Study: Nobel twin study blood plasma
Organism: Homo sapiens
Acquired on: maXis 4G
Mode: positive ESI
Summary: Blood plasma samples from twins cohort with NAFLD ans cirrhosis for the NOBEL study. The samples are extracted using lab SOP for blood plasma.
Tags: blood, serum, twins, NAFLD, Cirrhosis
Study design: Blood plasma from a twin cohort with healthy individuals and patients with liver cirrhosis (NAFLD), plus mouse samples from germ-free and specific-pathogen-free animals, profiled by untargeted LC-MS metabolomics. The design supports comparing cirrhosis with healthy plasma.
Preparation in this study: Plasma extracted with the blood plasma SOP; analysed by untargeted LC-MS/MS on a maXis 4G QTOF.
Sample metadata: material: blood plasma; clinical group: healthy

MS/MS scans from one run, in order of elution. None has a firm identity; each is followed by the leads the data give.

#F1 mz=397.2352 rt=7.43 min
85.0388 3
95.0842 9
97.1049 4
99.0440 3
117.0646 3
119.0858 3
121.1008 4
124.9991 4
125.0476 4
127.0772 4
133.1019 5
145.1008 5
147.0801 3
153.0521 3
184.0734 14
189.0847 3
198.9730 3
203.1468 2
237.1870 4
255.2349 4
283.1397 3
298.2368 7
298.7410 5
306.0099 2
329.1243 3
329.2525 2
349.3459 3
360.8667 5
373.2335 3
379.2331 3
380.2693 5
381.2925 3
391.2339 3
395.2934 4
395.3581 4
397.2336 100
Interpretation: Small ions: 147.0801 C10H11O+, 145.1008 C11H13+, 121.1008 C9H13+, 119.0858 C9H11+, 99.0440 C5H7O2+. No confident formula. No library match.

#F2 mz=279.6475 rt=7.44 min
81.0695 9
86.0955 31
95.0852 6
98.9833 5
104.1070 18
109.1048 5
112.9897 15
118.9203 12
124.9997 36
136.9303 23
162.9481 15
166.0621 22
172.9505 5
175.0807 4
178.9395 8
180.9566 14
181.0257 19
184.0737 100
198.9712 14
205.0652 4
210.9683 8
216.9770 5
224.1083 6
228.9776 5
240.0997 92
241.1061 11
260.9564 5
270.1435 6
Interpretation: No confident formula. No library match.

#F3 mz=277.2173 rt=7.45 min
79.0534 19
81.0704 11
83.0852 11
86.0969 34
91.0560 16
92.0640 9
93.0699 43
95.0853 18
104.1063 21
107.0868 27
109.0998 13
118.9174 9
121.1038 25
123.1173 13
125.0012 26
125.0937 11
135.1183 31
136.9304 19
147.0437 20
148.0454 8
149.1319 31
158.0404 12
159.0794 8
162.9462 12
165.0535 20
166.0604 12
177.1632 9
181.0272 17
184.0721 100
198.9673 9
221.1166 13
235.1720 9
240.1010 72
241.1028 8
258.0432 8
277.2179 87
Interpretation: Small ions: 123.1173 C9H15+, 95.0853 C7H11+, 93.0699 C7H9+, 86.0969 C5H12N+, 83.0852 C6H11+, 81.0704 C6H9+. No confident formula. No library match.

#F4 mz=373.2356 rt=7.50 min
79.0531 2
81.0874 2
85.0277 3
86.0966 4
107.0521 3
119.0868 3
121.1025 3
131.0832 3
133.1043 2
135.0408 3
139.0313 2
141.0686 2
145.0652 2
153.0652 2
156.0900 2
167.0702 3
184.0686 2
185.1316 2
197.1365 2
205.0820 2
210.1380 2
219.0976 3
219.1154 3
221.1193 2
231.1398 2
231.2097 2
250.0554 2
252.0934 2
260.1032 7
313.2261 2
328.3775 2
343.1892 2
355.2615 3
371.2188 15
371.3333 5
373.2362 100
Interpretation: Small ions: 86.0966 C5H12N+. Commonly read as 86.0966 (leucine or isoleucine immonium), though other structures fit. No confident formula. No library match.

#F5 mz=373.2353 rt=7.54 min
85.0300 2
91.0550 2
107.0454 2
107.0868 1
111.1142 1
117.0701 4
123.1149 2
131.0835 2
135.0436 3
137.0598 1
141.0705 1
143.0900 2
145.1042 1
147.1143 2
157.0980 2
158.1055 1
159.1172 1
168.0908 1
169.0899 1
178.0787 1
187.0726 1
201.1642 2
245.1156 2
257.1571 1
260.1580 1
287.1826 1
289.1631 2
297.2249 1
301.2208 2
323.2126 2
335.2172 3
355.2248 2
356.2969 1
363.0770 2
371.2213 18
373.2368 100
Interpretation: Ion formula C21H34NaO4+; adduct and structure open.

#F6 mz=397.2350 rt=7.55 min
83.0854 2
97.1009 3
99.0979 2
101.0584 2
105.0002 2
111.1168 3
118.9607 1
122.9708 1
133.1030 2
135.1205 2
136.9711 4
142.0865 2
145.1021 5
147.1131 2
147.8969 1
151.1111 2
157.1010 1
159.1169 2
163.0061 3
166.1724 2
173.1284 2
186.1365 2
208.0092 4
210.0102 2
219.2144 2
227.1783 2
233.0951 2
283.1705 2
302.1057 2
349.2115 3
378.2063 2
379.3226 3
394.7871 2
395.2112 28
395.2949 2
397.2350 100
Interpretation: Best ion formula, uncertain: C23H34NaO4+. This scan alone may not settle the call.

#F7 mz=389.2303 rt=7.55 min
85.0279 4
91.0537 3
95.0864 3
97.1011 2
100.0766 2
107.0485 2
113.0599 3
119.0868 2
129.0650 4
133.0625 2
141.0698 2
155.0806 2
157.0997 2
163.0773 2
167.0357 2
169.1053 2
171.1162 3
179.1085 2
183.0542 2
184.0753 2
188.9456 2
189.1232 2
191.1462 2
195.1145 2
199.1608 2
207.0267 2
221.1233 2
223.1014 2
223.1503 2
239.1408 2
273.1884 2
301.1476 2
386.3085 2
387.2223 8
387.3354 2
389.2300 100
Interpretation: Best ion formula, uncertain: C21H34NaO5+. This scan alone may not settle the call.

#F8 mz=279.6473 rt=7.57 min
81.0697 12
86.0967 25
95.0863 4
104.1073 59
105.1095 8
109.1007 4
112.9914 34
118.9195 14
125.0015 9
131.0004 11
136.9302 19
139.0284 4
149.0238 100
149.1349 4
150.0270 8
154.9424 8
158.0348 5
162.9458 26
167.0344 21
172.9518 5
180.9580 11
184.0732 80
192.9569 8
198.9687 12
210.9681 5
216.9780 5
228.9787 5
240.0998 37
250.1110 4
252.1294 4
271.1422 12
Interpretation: No confident formula. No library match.
